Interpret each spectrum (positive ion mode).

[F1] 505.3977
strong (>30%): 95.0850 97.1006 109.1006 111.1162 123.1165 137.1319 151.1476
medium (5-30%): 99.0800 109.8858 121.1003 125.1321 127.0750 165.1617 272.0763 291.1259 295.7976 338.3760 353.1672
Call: Ranked ion formulas (unconfirmed): C30H53N2O4+ 0.72. Top candidate: [M+H]+ of C30H52N2O4. Under C30H53N2O4+: fragment formulas: 338.3760 C23H48N+, 151.1476 C11H19+, 137.1319 C10H17+, 127.0750 C7H11O2+, 125.1321 C9H17+, 123.1165 C9H15+, 121.1003 C9H13+, 111.1162 C8H15+, 109.1006 C8H13+, 99.0800 C6H11O+, 97.1006 C7H13+, 95.0850 C7H11+. Retention time: 61.6 min.

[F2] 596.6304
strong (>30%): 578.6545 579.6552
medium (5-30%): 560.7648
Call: Best ion formula, uncertain: C39H82NO2+. A better scan would help confirm this. Retention time: 61.7 min.

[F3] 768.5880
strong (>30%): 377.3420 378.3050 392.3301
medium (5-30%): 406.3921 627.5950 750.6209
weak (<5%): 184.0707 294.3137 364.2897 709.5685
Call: Tentatively the lipid PC O-36:4 (C44H83NO7P, [M]+). Retention time: 61.8 min.

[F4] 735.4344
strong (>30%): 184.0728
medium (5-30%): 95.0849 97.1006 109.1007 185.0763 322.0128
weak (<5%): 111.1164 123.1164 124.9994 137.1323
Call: By mass alone: 109.1007 C8H13+, 97.1006 C7H13+, 95.0849 C7H11+. Retention time: 61.8 min.

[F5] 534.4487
strong (>30%): 95.0849 [C7H11+] 109.1008 [C8H13+] 113.0590 [C6H9O2+] 123.1165 [C9H15+] 137.1323 [C10H17+] 408.3822 [C26H50NO2+ (C7H10O2 lost)]
medium (5-30%): 97.1006 [C7H13+] 110.1047 111.1164 [C8H15+] 121.1007 [C9H13+] 124.1199 137.0952 [C9H13O+] 151.1475 [C11H19+] 155.1062 [C9H15O2+] 165.1627 [C12H21+] 252.2661 516.5184 534.4432
Call: Best ion formula, uncertain: C33H60NO4+. Confidence 0.68. Retention time: 61.9 min.

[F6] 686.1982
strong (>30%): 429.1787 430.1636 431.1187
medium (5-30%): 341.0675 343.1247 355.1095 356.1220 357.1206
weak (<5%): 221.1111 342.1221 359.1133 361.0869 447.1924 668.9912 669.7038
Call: Reads as siloxane background ion. A better scan would help confirm this. Confidence 0.93. Retention time: 61.9 min.

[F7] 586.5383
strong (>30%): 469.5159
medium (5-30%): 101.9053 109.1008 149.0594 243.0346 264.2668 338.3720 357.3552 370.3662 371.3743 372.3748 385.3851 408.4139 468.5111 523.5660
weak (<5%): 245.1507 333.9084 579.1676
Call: Best ion formula, uncertain: C35H72NO5+. Retention time: 62.0 min.

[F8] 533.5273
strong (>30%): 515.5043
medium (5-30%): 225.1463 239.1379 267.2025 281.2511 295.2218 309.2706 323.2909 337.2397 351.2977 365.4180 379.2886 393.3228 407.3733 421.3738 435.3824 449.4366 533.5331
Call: Best ion formula, uncertain: C36H69O2+. Much of the strong signal is not assigned to this ion. Retention time: 62.1 min.

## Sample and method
Species: Homo sapiens
Instrument: LTQ Orbitrap Velos
Preparation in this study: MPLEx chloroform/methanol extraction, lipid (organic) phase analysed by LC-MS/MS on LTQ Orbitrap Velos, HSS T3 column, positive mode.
Sample: method: lipidomics, positive mode, HSS T3 column, LTQ Orbitrap Velos; material: primary human microvascular endothelial cells; extract: MPLEx chloroform phase (lipids); time: 24 h; treatment: icMERS-CoV infection
Study: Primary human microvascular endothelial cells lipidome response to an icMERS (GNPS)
